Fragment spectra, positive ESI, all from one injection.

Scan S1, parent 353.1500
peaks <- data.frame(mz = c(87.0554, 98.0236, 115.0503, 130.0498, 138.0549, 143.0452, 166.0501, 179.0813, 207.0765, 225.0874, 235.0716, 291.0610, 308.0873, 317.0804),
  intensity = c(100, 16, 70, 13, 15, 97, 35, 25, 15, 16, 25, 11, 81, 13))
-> Fragments with one fitting formula: 143.0452 C5H7N2O3+, 138.0549 C7H8NO2+, 130.0498 C5H8NO3+, 115.0503 C4H7N2O2+, 98.0236 C4H4NO2+, 87.0554 C3H7N2O+. Formula: undetermined. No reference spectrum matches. Elutes at 30 s.

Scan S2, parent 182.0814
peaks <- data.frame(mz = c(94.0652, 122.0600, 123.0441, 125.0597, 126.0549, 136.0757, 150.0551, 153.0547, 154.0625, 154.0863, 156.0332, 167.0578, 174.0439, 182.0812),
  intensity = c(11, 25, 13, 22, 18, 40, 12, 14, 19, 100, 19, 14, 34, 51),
  annotation = c("C6H8N+ loss of C3H4O3", "C7H8NO+ loss of C2H4O2", "C7H7O2+ loss of C2H5NO", "C7H9O2+ loss of C2H3NO", "C6H8NO2+ loss of C3H4O", "C8H10NO+ loss of CH2O2", "C8H8NO2+ loss of CH4O", "C8H9O3+ loss of CH3N", "C8H10O3+•", "C8H12NO2+ loss of CO", NA, "C8H9NO3+•", NA, "precursor"))
-> C9H12NO3+; most likely C9H11NO3 as [M+H]+. No structure assigned. Estimated probability 0.84. Elutes at 31 s.

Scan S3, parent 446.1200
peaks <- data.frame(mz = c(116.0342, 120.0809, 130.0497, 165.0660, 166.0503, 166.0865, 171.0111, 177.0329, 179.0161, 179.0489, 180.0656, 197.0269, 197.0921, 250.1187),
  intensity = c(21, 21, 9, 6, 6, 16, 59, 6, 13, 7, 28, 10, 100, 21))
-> Fragments with one fitting formula: 130.0497 C5H8NO3+, 120.0809 C8H10N+, 116.0342 C4H6NO3+. Possible markers: 120.0809 (phenylalanine immonium). Ranked ion formulas (unconfirmed): C21H24N3O4S2+, score 0.43. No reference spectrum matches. Elutes at 31 s.

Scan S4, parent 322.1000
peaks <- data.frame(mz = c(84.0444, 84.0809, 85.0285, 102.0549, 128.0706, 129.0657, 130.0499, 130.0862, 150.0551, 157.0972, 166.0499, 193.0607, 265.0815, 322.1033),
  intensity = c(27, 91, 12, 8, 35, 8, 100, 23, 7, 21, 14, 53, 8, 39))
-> Fragments with one fitting formula: 157.0972 C7H13N2O2+, 130.0862 C6H12NO2+, 130.0499 C5H8NO3+, 129.0657 C5H9N2O2+, 128.0706 C6H10NO2+, 102.0549 C4H8NO2+, 85.0285 C4H5O2+, 84.0809 C5H10N+, 84.0444 C4H6NO+. Possible markers: 84.0809 (lysine or pipecolate immonium), 84.0444 (glutamate or glutamine fragment). Ranked ion formulas (unconfirmed): C12H17N3NaO6+, score 0.10. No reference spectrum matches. Elutes at 32 s.

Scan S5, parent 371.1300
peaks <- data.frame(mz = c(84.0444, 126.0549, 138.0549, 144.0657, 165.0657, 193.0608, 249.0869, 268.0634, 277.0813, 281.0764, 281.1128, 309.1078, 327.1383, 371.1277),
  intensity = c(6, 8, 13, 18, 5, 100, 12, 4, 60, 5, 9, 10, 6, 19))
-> Fragments with one fitting formula: 144.0657 C6H10NO3+, 138.0549 C7H8NO2+, 126.0549 C6H8NO2+, 84.0444 C4H6NO+. Formula: undetermined. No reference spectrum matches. Elutes at 32 s.

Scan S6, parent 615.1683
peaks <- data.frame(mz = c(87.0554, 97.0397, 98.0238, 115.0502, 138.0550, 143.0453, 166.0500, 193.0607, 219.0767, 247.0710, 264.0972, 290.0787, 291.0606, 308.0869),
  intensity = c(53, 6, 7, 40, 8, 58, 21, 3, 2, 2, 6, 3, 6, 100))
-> Possibly a dimer of the ion at 308.0869. Fragments with one fitting formula: 143.0453 C5H7N2O3+, 138.0550 C7H8NO2+, 115.0502 C4H7N2O2+, 98.0238 C4H4NO2+, 97.0397 C4H5N2O+, 87.0554 C3H7N2O+. Formula: undetermined. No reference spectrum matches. Elutes at 32 s.

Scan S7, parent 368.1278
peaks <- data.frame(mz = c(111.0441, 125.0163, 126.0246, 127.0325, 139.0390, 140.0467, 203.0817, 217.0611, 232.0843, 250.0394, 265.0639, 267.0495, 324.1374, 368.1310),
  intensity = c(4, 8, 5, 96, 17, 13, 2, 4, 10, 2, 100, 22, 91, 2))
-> Precursor loses CO2 to 324.1374. Ranked ion formulas (unconfirmed): C16H22N3O5S+, score 0.81. If right, neutral C16H21N3O5S, [M+H]+. Assuming C16H22N3O5S+: main product ions: 324.1374 C15H22N3O3S+, 265.0639 C12H13N2O3S+, 217.0611 C11H9N2O3+, 139.0390 C7H7O3+, 127.0325 C5H7N2S+, 125.0163 C5H5N2S+. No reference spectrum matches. Elutes at 33 s.

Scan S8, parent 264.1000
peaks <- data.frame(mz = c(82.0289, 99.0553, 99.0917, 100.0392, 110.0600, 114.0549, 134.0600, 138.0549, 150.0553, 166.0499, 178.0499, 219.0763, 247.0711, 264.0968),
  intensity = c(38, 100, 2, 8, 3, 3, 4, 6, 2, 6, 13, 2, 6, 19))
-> Fragments with one fitting formula: 138.0549 C7H8NO2+, 100.0392 C4H6NO2+, 99.0553 C4H7N2O+, 82.0289 C4H4NO+. Ranked ion formulas (unconfirmed): C9H18N3O4S+, score 0.40. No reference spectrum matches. Elutes at 35 s.

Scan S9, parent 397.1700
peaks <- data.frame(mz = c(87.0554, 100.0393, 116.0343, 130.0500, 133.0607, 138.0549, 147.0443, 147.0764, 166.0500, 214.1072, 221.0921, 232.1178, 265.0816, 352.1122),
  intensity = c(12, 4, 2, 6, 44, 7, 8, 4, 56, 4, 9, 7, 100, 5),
  annotation = c("C3H7N2O+", "C4H6NO2+", NA, "C5H8NO3+", "C4H9N2O3+", "C7H8NO2+", "C9H7O2+", "C5H11N2O3+", "C8H8NO3+", "C10H16NO4+ loss of C5H10N3NaO3", "C11H13N2O3+ loss of C4H13N2NaO4", "C10H18NO5+ loss of C5H8N3NaO2", "C12H13N2O5+ loss of C3H13N2NaO2", "C13H19N3NaO7+ loss of C2H7N"))
-> C15H26N4NaO7+; most likely C15H26N4O7 as [M+Na]+. No structure assigned. Another ion of the same compound would help confirm this. Estimated probability 0.77. Elutes at 35 s.

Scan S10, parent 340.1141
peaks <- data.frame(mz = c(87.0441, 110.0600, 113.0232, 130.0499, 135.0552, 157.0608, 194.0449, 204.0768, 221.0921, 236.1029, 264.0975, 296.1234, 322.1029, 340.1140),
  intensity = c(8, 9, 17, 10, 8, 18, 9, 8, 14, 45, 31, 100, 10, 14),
  annotation = c("C4H7O2+", "C6H8NO+", "C5H5O3+", "C5H8NO3+", "C7H7N2O+", "C6H9N2O3+ loss of C8H9NO4", "C9H8NO4+ loss of C5H10N2O3", "C10H10N3O2+ loss of C4H8O5", "C11H13N2O3+ loss of C3H5NO4", "C11H14N3O3+ loss of C3H4O4", "C12H14N3O4+ loss of C2H4O3", "C13H18N3O5+ loss of CO2", "C14H16N3O6+ loss of H2O", "precursor"))
-> Best ion formula, uncertain: C14H18N3O7+. This scan alone may not settle the call. Estimated probability 0.70. Elutes at 35 s.

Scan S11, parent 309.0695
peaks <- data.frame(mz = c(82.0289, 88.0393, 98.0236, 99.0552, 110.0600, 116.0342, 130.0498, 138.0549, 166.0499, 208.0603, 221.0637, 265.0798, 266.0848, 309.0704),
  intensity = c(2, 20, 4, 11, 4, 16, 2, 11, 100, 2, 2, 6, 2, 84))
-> Fragments with one fitting formula: 138.0549 C7H8NO2+, 116.0342 C4H6NO3+, 99.0552 C4H7N2O+, 88.0393 C3H6NO2+. Ranked ion formulas (unconfirmed): C11H14N2NaO7+, score 0.41. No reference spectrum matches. Elutes at 35 s.

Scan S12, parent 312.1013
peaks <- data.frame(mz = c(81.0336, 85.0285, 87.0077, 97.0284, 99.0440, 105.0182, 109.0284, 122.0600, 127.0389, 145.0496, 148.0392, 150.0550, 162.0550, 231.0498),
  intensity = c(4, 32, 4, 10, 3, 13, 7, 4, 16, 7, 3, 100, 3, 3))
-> Ranked ion formulas (unconfirmed): C13H18N3O4S+, score 0.69. If right, neutral C13H17N3O4S, [M+H]+. Assuming C13H18N3O4S+: main product ions: 150.0550 C8H8NO2+, 145.0496 C6H9O4+, 127.0389 C6H7O3+, 122.0600 C7H8NO+, 109.0284 C6H5O2+, 105.0182 C3H5O4+, 97.0284 C5H5O2+, 87.0077 C3H3O3+, 85.0285 C4H5O2+. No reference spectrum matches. Elutes at 36 s.

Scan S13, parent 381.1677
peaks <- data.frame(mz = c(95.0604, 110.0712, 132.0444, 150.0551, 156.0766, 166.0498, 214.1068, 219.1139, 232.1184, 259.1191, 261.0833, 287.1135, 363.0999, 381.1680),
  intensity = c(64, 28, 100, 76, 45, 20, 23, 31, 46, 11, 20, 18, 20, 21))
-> Precursor loses C6H10O5 to 219.1139. Fragments with one fitting formula: 156.0766 C6H10N3O2+, 110.0712 C5H8N3+, 95.0604 C5H7N2+. Possible markers: 110.0712 (histidine immonium). Formula: undetermined. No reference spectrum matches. Elutes at 37 s.

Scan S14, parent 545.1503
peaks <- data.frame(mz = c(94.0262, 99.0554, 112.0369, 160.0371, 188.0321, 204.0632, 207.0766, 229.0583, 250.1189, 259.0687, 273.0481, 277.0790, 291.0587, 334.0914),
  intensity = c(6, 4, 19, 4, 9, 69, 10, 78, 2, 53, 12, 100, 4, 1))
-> Ranked ion formulas (unconfirmed): C20H31N2NaO12P+, score 0.14. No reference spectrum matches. Elutes at 38 s.

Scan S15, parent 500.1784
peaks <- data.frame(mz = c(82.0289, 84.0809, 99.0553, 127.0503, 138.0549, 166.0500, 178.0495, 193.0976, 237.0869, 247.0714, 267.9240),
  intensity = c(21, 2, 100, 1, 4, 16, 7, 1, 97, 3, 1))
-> Fragments with one fitting formula: 99.0553 C4H7N2O+, 82.0289 C4H4NO+. Formula: undetermined. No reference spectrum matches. Elutes at 41 s.

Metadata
Organism or sample type: Zea mays, Bacillus subtilis
Acquired on: Q-Exactive
Preparation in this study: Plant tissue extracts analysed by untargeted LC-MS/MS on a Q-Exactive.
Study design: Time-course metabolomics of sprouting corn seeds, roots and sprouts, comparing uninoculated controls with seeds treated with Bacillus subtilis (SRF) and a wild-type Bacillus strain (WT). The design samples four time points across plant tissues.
Sample metadata: time: time point T3; material: sprout
Study: Corn Time Laps II
